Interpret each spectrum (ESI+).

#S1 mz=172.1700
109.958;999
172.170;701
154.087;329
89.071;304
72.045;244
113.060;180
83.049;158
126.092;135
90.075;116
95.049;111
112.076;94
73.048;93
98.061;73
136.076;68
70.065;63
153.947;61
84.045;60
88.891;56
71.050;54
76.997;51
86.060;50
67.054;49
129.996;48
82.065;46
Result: Tentative composition C10H22NO+. It comes off at 5.6 min.

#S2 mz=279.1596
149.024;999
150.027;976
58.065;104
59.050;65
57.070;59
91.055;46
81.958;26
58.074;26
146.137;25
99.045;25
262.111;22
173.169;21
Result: [M+H]+ of C16H22O4; a weak lead is Dibutyl phthalate, CCCCOC(=O)c1ccccc1C(=O)OCCCC or something close to it. Much of the strong signal is not assigned to this ion. It comes off at 5.8 min.

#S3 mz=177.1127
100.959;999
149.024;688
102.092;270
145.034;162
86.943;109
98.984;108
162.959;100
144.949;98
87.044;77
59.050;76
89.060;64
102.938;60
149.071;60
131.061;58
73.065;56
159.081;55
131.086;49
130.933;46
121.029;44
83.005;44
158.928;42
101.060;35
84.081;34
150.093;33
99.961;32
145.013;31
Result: Tentative composition C8H17O4+. The call may need more than this one scan. Much of the strong signal is not assigned to this ion. It comes off at 5.8 min.

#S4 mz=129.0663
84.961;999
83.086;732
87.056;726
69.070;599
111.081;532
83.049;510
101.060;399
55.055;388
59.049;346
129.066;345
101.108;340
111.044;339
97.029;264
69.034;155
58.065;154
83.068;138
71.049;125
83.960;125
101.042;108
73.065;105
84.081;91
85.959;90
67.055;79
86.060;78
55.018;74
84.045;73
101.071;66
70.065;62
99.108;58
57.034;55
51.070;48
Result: Likely formula C5H8N2O2 ([M+H]+, ion C5H9N2O2+). It comes off at 6.0 min.

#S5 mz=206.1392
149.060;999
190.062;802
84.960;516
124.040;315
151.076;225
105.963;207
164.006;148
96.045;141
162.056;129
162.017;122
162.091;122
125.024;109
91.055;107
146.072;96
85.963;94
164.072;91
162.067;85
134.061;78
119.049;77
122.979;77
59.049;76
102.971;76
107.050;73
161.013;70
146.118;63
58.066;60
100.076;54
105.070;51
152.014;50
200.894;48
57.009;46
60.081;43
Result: Tentative composition C9H20NO4+. This scan alone may not settle the call. Much of the strong signal is not assigned to this ion. It comes off at 5.4 min.

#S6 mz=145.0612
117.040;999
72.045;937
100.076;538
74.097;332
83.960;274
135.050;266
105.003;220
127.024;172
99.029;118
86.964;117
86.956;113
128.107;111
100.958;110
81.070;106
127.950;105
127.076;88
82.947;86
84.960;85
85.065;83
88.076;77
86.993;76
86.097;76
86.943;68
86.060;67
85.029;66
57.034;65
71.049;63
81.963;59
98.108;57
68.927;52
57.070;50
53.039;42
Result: Tentative composition C5H9N2O3+. This scan alone may not settle the call. Much of the strong signal is not assigned to this ion. It comes off at 5.4 min.

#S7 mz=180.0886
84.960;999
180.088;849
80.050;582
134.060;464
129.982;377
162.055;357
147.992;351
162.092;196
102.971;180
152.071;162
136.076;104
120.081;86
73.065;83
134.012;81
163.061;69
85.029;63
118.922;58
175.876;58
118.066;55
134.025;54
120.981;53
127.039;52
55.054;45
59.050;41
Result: Tentative composition C7H10N5O+. The call may need more than this one scan. It comes off at 5.7 min.

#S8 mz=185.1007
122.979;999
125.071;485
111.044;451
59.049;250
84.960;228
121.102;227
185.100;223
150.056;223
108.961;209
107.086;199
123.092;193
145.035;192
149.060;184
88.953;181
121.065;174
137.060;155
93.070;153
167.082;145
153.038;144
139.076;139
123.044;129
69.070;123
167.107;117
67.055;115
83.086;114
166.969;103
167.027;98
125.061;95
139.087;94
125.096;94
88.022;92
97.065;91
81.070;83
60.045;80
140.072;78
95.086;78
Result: Tentative composition C9H14NO3+. What was isolated is the M+1 isotope of that ion. It comes off at 5.6 min.

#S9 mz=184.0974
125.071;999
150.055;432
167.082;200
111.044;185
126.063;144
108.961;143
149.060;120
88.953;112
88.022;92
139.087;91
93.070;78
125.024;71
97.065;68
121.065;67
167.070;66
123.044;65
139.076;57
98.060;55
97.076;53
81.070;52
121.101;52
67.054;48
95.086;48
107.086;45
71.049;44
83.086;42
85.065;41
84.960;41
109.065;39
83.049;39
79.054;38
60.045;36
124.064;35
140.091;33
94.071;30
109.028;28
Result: Tentative composition C9H14NO3+. Much of the strong signal is not assigned to this ion. It comes off at 5.9 min.

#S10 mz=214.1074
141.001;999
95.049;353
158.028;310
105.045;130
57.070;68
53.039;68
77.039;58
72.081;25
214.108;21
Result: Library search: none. No formula scored well. Small ions: 105.045 C6H5N2+, 95.049 C6H7O+, 77.039 C6H5+, 57.070 C4H9+, 53.039 C4H5+. It comes off at 5.9 min.

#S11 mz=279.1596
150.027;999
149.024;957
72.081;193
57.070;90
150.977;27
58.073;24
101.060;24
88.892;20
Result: Ion formula C16H23O4+; adduct and structure open. Much of the strong signal is not assigned to this ion. It comes off at 5.5 min.

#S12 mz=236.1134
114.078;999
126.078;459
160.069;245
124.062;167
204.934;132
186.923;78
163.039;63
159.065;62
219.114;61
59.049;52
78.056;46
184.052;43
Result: Tentative composition C9H18NO6+. The call may need more than this one scan. Much of the strong signal is not assigned to this ion. It comes off at 5.6 min.

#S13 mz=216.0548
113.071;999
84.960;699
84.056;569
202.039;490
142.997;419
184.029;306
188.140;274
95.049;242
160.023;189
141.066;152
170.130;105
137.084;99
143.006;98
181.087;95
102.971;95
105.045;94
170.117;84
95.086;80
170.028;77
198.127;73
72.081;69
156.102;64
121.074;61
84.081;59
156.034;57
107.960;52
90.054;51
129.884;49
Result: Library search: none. No formula scored well. Mass differences fit CH4O to 184.029. Small ions: 141.066 C6H9N2O2+, 113.071 C5H9N2O+, 105.045 C6H5N2+, 95.049 C6H7O+, 84.081 C5H10N+, 84.056 C3H6N3+, 72.081 C4H10N+. It comes off at 5.7 min.

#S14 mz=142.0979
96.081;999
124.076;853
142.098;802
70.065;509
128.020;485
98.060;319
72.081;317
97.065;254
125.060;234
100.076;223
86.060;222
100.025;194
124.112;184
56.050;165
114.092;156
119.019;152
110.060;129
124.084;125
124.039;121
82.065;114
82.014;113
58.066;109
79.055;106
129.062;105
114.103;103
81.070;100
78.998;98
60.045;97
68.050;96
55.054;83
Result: Likely formula C6H11N3O ([M+H]+, ion C6H12N3O+). It comes off at 6.0 min.

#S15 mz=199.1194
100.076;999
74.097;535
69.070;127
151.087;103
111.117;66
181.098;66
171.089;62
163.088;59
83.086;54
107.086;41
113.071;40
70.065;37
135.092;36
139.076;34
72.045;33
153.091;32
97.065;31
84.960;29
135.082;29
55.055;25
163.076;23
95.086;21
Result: Likely formula C8H14N4O2 ([M+H]+, ion C8H15N4O2+). It comes off at 6.0 min.
Fragment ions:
- 69.070 C5H9+
- 74.097 C4H12N+
- 83.086 C6H11+
- 100.076 C5H10NO+ (C3H5N3O lost)
- 171.089 C6H11N4O2+ (C2H4 lost)

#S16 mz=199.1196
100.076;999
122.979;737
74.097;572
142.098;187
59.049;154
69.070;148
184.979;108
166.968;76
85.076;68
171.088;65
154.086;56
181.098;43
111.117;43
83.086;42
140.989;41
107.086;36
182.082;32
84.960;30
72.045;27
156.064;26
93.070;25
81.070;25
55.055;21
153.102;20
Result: Likely formula C8H14N4O2 ([M+H]+, ion C8H15N4O2+). It comes off at 5.5 min.
Fragment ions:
- 59.049 C3H7O+
- 69.070 C5H9+
- 74.097 C4H12N+
- 83.086 C6H11+
- 85.076 C4H9N2+
- 100.076 C5H10NO+ (C3H5N3O lost)
- 142.098 C6H12N3O+ (C2H3NO lost)
- 171.088 C6H11N4O2+ (C2H4 lost)

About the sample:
Mass spectrometer: Q Exactive
Preparation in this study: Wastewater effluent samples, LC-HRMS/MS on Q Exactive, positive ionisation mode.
Method: positive mode LC-MS/MS Q Exactive
Material: wastewater effluent
Dataset: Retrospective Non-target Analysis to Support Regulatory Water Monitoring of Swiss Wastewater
